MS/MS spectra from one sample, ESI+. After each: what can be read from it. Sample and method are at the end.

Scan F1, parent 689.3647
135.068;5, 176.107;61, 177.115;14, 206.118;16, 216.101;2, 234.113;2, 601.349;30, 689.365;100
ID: Formula candidates: C36H53N2O11+ 0.27. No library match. Retention 384 s.

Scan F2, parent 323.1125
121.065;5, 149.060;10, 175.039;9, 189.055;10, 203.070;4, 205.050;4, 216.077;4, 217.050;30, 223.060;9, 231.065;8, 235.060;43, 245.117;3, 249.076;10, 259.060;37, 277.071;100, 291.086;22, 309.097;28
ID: Likely formula C16H18O7 ([M+H]+, ion C16H19O7+). Retention 379 s.
Annotated peaks: 309.097 = C15H17O7+ (loss of CH2); 277.071 = C14H13O6+ (loss of C2H6O); 259.060 = C14H11O5+ (loss of C2H8O2); 249.076 = C13H13O5+ (loss of C3H6O2); 235.060 = C12H11O5+ (loss of C4H8O2); 223.060 = C11H11O5+; 217.050 = C12H9O4+; 203.070 = C12H11O3+; 189.055 = C11H9O3+; 175.039 = C10H7O3+; 149.060 = C9H9O2+; 121.065 = C8H9O+

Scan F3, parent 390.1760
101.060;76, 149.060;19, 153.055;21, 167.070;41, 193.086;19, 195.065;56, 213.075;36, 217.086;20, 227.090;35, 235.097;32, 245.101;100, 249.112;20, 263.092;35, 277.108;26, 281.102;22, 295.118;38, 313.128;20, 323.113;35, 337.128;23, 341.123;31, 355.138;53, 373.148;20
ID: Likely formula C17H24O9 ([M+NH4]+, ion C17H28NO9+). Retention 376 s.
Annotated peaks: 337.128 = C17H21O7+ (loss of 2 H2O + NH3); 323.113 = C16H19O7+ (loss of CH9NO2); 295.118 = C15H19O6+ (loss of C2H9NO3); 281.102 = C14H17O6+; 277.108 = C15H17O5+; 263.092 = C14H15O5+; 249.112 = C14H17O4+; 195.065 = C10H11O4+; 193.086 = C11H13O3+; 167.070 = C9H11O3+; 153.055 = C8H9O3+; 149.060 = C9H9O2+; 101.060 = C5H9O2+

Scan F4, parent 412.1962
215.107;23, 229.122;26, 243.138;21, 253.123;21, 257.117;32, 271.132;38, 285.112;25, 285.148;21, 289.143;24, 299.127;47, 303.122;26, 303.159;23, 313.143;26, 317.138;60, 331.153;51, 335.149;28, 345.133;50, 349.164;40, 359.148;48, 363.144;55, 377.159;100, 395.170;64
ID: Likely formula C20H26O8 ([M+NH4]+, ion C20H30NO8+). Retention 369 s.

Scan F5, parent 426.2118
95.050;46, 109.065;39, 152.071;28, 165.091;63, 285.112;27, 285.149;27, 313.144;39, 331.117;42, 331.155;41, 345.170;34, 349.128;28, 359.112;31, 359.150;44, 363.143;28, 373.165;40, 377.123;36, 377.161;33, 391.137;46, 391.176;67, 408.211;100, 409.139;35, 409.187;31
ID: Ion formula probably C21H32NO8+. This scan alone may not settle the call. Retention 371 s.
Annotated peaks: 409.187 = C21H29O8+ (loss of NH3); 391.176 = C21H27O7+ (loss of H2O + NH3); 377.161 = C20H25O7+ (loss of CH7NO); 373.165 = C21H25O6+ (loss of 2 H2O + NH3); 359.150 = C20H23O6+ (loss of CH9NO2); 345.170 = C20H25O5+ (loss of CH7NO3); 331.155 = C19H23O5+ (loss of C2H9NO3); 313.144 = C19H21O4+; 285.149 = C18H21O3+; 165.091 = C10H13O2+; 152.071 = C8H10NO2+; 109.065 = C7H9O+; 95.050 = C6H7O+

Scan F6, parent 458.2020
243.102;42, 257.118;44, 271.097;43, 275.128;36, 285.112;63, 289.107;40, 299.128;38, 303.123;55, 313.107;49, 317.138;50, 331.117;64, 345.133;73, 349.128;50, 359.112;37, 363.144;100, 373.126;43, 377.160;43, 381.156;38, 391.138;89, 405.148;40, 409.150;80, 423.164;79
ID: Likely formula C21H28O10 ([M+NH4]+, ion C21H32NO10+). Retention 375 s.

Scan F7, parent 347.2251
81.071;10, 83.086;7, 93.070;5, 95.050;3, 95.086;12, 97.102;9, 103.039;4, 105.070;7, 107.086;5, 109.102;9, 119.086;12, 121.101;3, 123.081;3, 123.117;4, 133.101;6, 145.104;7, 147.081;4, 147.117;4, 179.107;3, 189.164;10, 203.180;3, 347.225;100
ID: Formula candidates: C18H35O4S+ 0.89; C21H32ClN2+ 0.11. The first would be C18H34O4S as [M+H]+. Under C18H35O4S+: fragments: 203.180 C15H23+, 189.164 C14H21+, 179.107 C11H15O2+, 147.117 C11H15+, 147.081 C10H11O+, 145.104 C8H17S+, 133.101 C10H13+, 123.117 C9H15+, 123.081 C8H11O+, 121.101 C9H13+, 119.086 C9H11+, 109.102 C8H13+, 107.086 C8H11+, 105.070 C8H9+, 103.039 C4H7O3+, 97.102 C7H13+, 95.086 C7H11+, 95.050 C6H7O+, 93.070 C7H9+, 83.086 C6H11+, 81.071 C6H9+. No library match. Retention 381 s.

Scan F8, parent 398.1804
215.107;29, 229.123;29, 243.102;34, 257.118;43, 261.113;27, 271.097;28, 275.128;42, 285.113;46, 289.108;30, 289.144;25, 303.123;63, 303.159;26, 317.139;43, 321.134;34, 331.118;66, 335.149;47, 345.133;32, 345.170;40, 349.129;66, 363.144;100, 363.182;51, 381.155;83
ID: Likely formula C19H24O8 ([M+NH4]+, ion C19H28NO8+). Retention 380 s.
Annotated peaks: 381.155 = C19H25O8+ (loss of NH3); 349.129 = C18H21O7+ (loss of CH7NO); 335.149 = C18H23O6+ (loss of CH5NO2); 331.118 = C18H19O6+ (loss of CH9NO2); 321.134 = C17H21O6+ (loss of C2H7NO2); 317.139 = C18H21O5+ (loss of CH7NO3); 303.159 = C18H23O4+ (loss of CH5NO4); 303.123 = C17H19O5+ (loss of C2H9NO3); 289.144 = C17H21O4+; 289.108 = C16H17O5+; 285.113 = C17H17O4+; 275.128 = C16H19O4+; 271.097 = C16H15O4+; 261.113 = C15H17O4+; 257.118 = C16H17O3+; 229.123 = C15H17O2+; 215.107 = C14H15O2+

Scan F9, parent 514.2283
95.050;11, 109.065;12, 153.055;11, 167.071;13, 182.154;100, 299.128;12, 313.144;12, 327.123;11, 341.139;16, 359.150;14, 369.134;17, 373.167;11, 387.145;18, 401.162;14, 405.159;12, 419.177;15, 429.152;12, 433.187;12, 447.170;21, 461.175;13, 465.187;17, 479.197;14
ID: Ion formula probably C24H36NO11+. This scan alone may not settle the call. Retention 390 s.

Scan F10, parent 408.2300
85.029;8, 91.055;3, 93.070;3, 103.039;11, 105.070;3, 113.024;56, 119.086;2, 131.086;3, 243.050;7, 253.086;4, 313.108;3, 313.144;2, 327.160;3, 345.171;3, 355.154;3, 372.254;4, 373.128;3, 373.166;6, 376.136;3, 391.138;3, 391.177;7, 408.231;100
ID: Low-mass fragments fit 113.024 C5H5O3+, 103.039 C4H7O3+, 91.055 C7H7+, 85.029 C4H5O2+. Formula candidates: C23H35ClNO3+ 0.17. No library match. Retention 377 s.

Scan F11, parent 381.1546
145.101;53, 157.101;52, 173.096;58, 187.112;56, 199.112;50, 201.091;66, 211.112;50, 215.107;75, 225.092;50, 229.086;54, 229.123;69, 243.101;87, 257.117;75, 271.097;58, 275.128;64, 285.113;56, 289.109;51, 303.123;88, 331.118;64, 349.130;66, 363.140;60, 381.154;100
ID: Likely formula C19H24O8 ([M+H]+, ion C19H25O8+). Retention 375 s.
Annotated peaks: 381.154 = C19H25O8+ precursor; 349.130 = C18H21O7+ (loss of CH4O); 331.118 = C18H19O6+ (loss of CH6O2); 303.123 = C17H19O5+ (loss of C2H6O3); 289.109 = C16H17O5+ (loss of C3H8O3); 285.113 = C17H17O4+ (loss of C2H8O4); 275.128 = C16H19O4+; 271.097 = C16H15O4+; 229.123 = C15H17O2+; 229.086 = C14H13O3+; 215.107 = C14H15O2+; 211.112 = C15H15O+; 201.091 = C13H13O2+; 199.112 = C14H15O+; 187.112 = C13H15O+; 173.096 = C12H13O+; 157.101 = C12H13+; 145.101 = C11H13+

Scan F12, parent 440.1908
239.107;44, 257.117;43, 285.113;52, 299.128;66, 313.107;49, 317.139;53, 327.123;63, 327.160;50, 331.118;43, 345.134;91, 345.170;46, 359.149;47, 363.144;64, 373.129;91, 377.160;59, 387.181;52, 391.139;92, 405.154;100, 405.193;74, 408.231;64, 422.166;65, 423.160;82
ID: The ion is C21H30NO9+. Retention 390 s.
Annotated peaks: 391.139 = C20H23O8+ (loss of CH7NO); 377.160 = C20H25O7+ (loss of CH5NO2); 373.129 = C20H21O7+ (loss of CH9NO2); 363.144 = C19H23O7+ (loss of C2H7NO2); 359.149 = C20H23O6+ (loss of CH7NO3); 345.170 = C20H25O5+ (loss of CH5NO4); 345.134 = C19H21O6+ (loss of C2H9NO3); 331.118 = C18H19O6+; 327.160 = C20H23O4+; 327.123 = C19H19O5+; 317.139 = C18H21O5+; 313.107 = C18H17O5+; 299.128 = C18H19O4+; 257.117 = C16H17O3+; 239.107 = C16H15O2+

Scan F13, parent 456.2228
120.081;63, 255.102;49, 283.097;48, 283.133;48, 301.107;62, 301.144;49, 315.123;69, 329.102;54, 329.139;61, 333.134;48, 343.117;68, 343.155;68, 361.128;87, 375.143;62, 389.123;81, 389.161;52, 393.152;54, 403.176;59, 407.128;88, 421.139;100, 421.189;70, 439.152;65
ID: The ion is C22H34NO9+. Retention 362 s.

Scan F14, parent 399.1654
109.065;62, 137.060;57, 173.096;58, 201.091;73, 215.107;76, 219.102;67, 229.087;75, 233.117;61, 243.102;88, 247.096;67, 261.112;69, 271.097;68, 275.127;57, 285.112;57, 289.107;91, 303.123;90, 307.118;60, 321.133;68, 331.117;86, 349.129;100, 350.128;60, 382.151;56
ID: Likely formula C19H26O9 ([M+H]+, ion C19H27O9+). Retention 388 s.
Annotated peaks: 349.129 = C18H21O7+ (loss of CH6O2); 321.133 = C17H21O6+ (loss of C2H6O3); 307.118 = C16H19O6+ (loss of C3H8O3); 303.123 = C17H19O5+ (loss of C2H8O4); 289.107 = C16H17O5+; 285.112 = C17H17O4+; 271.097 = C16H15O4+; 219.102 = C13H15O3+; 215.107 = C14H15O2+; 201.091 = C13H13O2+; 173.096 = C12H13O+; 137.060 = C8H9O2+; 109.065 = C7H9O+

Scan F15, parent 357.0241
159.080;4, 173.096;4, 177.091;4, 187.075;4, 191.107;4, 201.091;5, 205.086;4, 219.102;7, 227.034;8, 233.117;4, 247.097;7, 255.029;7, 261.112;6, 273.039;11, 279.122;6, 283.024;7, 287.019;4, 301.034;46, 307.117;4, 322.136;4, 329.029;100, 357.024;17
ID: Likely formula C17H8O9 ([M+H]+, ion C17H9O9+). Retention 379 s.
Annotated peaks: 357.024 = C17H9O9+ precursor; 329.029 = C16H9O8+ (loss of CO); 301.034 = C15H9O7+ (loss of C2O2); 273.039 = C14H9O6+ (loss of C3O3); 227.034 = C13H7O4+

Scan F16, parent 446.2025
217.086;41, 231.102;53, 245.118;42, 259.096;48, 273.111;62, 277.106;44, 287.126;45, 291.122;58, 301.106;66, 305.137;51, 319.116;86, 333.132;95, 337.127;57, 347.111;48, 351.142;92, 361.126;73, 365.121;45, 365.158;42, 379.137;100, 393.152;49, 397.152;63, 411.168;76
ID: Ion formula probably C20H32NO10+. Another ion of the same compound would help confirm this. Retention 364 s.

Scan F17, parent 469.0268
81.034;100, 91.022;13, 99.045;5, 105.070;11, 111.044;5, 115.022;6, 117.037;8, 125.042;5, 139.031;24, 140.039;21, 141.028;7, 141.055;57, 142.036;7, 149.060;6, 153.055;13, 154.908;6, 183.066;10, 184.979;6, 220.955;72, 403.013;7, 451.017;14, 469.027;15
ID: Losses from the precursor: H2O to 451.017. Low-mass fragments fit 153.055 C8H9O3+, 141.055 C7H9O3+, 111.044 C6H7O2+, 105.070 C8H9+, 99.045 C5H7O2+, 81.034 C5H5O+. No formula scored well. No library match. Retention 390 s.

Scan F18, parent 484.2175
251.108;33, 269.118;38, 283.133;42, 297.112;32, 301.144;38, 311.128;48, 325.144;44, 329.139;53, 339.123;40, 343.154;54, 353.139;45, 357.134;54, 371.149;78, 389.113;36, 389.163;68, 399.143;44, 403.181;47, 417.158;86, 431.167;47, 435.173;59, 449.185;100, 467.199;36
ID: The ion is C23H34NO10+. Retention 376 s.

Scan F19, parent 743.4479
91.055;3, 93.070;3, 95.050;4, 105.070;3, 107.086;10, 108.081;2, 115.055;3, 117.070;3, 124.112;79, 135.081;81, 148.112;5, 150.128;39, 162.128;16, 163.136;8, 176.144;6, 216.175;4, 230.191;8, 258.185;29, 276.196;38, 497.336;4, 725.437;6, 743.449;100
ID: Formula candidates: C41H63N2O10+ 0.61. The first would be C41H62N2O10 as [M+H]+. Under C41H63N2O10+: fragments: 276.196 C17H26NO2+, 258.185 C17H24NO+, 230.191 C16H24N+, 216.175 C15H22N+, 176.144 C12H18N+, 162.128 C11H16N+, 150.128 C10H16N+, 148.112 C10H14N+, 135.081 C9H11O+, 124.112 C8H14N+, 107.086 C8H11+, 95.050 C6H7O+, 91.055 C7H7+. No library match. Retention 390 s.

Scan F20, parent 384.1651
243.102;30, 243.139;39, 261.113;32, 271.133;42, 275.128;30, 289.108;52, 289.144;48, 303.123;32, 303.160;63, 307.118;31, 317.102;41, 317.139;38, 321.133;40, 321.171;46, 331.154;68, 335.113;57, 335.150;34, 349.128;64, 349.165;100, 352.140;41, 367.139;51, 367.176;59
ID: The ion is C18H26NO8+. Retention 365 s.
Annotated peaks: 352.140 = C17H22NO7+ (loss of CH4O); 335.113 = C17H19O7+ (loss of CH7NO); 321.133 = C17H21O6+ (loss of CH5NO2); 317.102 = C17H17O6+ (loss of CH9NO2); 307.118 = C16H19O6+ (loss of C2H7NO2); 303.123 = C17H19O5+ (loss of CH7NO3); 289.144 = C17H21O4+ (loss of CH5NO4); 289.108 = C16H17O5+ (loss of C2H9NO3); 275.128 = C16H19O4+; 271.133 = C17H19O3+; 261.113 = C15H17O4+; 243.139 = C16H19O2+; 243.102 = C15H15O3+

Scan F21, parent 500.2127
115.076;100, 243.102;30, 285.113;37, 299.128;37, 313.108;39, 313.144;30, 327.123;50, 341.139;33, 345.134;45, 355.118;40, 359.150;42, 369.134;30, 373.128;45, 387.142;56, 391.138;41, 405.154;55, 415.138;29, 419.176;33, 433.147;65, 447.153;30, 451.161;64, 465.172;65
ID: The ion is C23H34NO11+. This scan alone may not settle the call. Retention 381 s.

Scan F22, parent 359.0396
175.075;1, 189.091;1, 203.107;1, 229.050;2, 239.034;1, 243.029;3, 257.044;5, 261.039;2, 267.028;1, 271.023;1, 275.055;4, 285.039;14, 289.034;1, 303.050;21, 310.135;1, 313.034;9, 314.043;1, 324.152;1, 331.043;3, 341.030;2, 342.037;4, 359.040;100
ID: Likely formula C17H10O9 ([M+H]+, ion C17H11O9+). Retention 378 s.
Annotated peaks: 359.040 = C17H11O9+ precursor; 342.037 = C17H10O8+•; 341.030 = C17H9O8+ (loss of H2O); 313.034 = C16H9O7+ (loss of CH2O2); 303.050 = C15H11O7+ (loss of C2O2); 289.034 = C14H9O7+ (loss of C3H2O2); 285.039 = C15H9O6+ (loss of C2H2O3); 275.055 = C14H11O6+ (loss of C3O3); 261.039 = C13H9O6+ (loss of C4H2O3); 257.044 = C14H9O5+; 243.029 = C13H7O5+; 229.050 = C13H9O4+

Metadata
Source given for the study: environmental samples
Acquired on: Q Exactive
Sample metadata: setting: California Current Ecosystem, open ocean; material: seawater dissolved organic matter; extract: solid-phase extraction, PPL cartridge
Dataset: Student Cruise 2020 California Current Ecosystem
